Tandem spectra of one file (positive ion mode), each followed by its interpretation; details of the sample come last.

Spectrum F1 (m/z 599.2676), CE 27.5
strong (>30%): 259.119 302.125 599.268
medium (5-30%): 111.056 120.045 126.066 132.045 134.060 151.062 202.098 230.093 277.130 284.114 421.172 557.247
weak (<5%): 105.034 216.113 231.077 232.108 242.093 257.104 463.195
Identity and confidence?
Low-mass fragments fit 151.062 C6H7N4O+, 126.066 C5H8N3O+, 111.056 C5H7N2O+. Formula candidates: C25H39N6O11+ (score 0.31, explains 100%). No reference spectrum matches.

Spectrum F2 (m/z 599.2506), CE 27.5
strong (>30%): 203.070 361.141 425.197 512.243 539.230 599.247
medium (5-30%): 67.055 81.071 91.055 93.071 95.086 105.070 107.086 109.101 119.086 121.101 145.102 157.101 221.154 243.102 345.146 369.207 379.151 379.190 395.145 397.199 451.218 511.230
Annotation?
Mass differences fit C2H4O2 to 539.230. Low-mass fragments fit 145.102 C11H13+, 121.101 C9H13+, 119.086 C9H11+, 109.101 C8H13+, 107.086 C8H11+, 105.070 C8H9+, 95.086 C7H11+. No confident formula. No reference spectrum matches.

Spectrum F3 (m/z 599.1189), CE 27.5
strong (>30%): 285.075 [C16H13O5+] 599.119 [C32H23O12+ precursor]
medium (5-30%): 137.023 [C7H5O3+] 149.024 [C8H5O3+] 152.011 [C7H4O4+•] 153.018 [C7H5O4+] 164.047 [C9H8O3+•] 213.054 [C13H9O3+] 225.055 [C14H9O3+] 229.050 [C13H9O4+] 253.049 [C15H9O4+] 255.029 257.045 [C14H9O5+] 269.045 [C15H9O5+] 270.052 [C15H10O5+•] 271.061 [C15H11O5+] 284.032 [C15H8O6+•] 285.041 [C15H9O6+] 286.047 [C15H10O6+•] 299.055 [C16H11O6+] 300.063 [C16H12O6+•] 301.071 [C16H13O6+] 315.050 [C16H11O7+] 316.058 [C16H12O7+•]
weak (<5%): 170.021 241.049 [C14H9O4+] 267.029 268.037
Annotation?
Best ion formula, uncertain: C32H23O12+. (p = 0.59).

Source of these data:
Source given for the study: Amorpha fruticosa
MS platform: Q Exactive
Data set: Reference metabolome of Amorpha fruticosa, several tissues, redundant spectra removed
